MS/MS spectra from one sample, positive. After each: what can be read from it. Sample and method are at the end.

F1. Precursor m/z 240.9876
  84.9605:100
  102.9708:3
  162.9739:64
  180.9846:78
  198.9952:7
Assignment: Reads as inorganic or metal-containing ion. Retention 61 s.

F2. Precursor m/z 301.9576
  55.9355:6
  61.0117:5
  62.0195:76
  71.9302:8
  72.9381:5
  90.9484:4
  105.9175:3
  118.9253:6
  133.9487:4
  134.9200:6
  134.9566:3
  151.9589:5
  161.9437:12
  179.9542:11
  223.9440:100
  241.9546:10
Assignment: Reads as inorganic or metal-containing ion. Retention 61 s.

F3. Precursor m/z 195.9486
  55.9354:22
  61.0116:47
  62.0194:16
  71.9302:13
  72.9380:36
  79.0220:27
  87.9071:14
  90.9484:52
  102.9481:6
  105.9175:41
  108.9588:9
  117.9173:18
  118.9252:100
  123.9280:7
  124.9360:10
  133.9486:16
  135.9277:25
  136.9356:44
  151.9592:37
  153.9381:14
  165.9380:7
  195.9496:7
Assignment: Reads as inorganic or metal-containing ion. Retention 62 s.

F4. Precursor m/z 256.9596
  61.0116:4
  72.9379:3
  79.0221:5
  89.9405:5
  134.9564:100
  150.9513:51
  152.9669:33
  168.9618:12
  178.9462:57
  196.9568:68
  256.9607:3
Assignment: Reads as inorganic or metal-containing ion. Retention 62 s.

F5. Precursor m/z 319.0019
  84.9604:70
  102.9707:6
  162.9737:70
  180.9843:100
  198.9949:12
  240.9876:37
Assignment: Reads as inorganic or metal-containing ion. Retention 62 s.

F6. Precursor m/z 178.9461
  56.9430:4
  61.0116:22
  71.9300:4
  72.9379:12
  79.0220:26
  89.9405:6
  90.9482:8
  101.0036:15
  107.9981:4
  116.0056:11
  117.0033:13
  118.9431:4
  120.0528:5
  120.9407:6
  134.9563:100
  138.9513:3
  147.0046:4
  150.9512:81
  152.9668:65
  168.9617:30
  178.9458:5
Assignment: Reads as inorganic or metal-containing ion. Retention 63 s.

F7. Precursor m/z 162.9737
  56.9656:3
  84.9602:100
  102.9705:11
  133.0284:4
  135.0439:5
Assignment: Reads as inorganic or metal-containing ion. Retention 63 s.

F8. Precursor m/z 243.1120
  78.0343:2 C5H4N+
  79.0422:4 C5H5N+•
  80.0501:4 C5H6N+
  84.9603:8
  93.0702:3 C7H9+
  106.0290:30 C6H4NO+
  107.0369:2
  108.0446:13 C6H6NO+
  121.0649:39 C8H9O+
  123.0553:11 C6H7N2O+
  162.9730:2
  164.9689:2
  180.9840:4
  182.9788:4
  225.1088:2
  243.1125:100 C14H15N2O2+ (precursor)
Assignment: [M+H]+ of C14H14N2O2; best candidate, uncertain: N-Nicotinoyl tyramine, O=C(NCCc1ccc(O)cc1)c1cccnc1. Likely class: Pyridines and derivatives. Retention 63 s.
Candidates for C14H14N2O2 [M+H]+, with the chance of each: 0.67 N-Nicotinoyl tyramine, O=C(NCCc1ccc(O)cc1)c1cccnc1 | 0.33 not listed

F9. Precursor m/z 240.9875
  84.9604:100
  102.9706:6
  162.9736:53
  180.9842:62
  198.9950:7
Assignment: Reads as inorganic or metal-containing ion. Retention 64 s.

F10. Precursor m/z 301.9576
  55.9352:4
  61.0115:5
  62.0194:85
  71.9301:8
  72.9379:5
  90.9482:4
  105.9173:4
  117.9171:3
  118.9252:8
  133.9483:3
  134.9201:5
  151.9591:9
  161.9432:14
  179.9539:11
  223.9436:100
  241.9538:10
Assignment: Reads as inorganic or metal-containing ion. Retention 64 s.

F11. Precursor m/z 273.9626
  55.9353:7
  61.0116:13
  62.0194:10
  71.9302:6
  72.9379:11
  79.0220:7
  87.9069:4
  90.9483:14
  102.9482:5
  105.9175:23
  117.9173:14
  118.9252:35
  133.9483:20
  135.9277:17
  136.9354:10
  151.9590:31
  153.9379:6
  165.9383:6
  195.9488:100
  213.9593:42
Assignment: Reads as inorganic or metal-containing ion. Retention 64 s.

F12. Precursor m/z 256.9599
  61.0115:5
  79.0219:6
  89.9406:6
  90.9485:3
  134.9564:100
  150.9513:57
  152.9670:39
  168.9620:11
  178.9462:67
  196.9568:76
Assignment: Reads as inorganic or metal-containing ion. Retention 64 s.

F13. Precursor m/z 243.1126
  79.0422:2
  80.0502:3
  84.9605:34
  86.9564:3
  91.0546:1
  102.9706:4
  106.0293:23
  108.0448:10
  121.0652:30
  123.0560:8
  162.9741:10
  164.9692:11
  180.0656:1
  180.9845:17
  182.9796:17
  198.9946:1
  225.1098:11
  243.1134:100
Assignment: Composition C14H15N2O2+; not identified further. Retention 65 s.

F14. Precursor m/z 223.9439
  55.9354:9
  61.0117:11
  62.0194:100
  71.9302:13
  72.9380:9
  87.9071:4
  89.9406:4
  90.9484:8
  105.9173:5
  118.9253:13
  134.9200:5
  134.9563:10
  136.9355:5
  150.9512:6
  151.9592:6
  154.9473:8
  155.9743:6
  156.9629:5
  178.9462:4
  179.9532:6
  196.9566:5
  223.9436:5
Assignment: Reads as inorganic or metal-containing ion. Retention 65 s.

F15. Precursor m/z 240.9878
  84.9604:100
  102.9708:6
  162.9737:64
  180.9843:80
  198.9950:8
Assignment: Reads as inorganic or metal-containing ion. Retention 66 s.

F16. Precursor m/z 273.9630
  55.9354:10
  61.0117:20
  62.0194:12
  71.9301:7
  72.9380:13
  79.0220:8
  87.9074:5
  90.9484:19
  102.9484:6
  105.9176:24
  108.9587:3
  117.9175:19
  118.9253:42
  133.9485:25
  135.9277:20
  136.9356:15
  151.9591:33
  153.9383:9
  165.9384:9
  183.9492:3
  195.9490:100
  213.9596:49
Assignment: Reads as inorganic or metal-containing ion. Retention 66 s.

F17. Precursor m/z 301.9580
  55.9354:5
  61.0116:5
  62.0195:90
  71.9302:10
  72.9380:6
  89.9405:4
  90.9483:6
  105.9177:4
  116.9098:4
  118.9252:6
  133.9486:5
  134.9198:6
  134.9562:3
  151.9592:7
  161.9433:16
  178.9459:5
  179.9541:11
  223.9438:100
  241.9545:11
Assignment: Reads as inorganic or metal-containing ion. Retention 66 s.

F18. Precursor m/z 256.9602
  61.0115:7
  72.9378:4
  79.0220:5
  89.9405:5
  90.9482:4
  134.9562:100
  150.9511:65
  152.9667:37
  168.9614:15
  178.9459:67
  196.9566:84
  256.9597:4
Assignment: Reads as inorganic or metal-containing ion. Retention 67 s.

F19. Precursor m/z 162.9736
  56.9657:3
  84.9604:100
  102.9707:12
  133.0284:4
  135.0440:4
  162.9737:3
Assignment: Reads as inorganic or metal-containing ion. Retention 67 s.

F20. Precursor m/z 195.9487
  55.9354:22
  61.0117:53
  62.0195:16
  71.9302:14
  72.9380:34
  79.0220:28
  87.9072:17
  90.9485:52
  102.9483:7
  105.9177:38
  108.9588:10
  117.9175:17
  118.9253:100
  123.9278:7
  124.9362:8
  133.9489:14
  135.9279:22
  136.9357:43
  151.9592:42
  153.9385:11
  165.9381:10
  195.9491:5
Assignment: Reads as inorganic or metal-containing ion. Retention 67 s.

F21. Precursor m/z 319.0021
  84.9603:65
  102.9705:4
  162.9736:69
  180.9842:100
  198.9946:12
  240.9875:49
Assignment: Reads as inorganic or metal-containing ion. Retention 68 s.

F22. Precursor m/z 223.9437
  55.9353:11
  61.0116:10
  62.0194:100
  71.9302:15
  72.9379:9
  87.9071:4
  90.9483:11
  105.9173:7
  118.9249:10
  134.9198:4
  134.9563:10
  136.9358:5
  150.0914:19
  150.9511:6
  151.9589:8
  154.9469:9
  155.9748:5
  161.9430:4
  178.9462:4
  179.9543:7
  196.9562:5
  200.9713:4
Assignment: Reads as inorganic or metal-containing ion. Retention 68 s.

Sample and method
Organism or sample type: Limonia acidissima
Mass spectrometer: Q Exactive
Sample: material: leaves; extract: ethyl acetate (100%); method: Q Exactive, reverse phase C18, ESI positive
Study: sdiv ecometabolomics toydataset
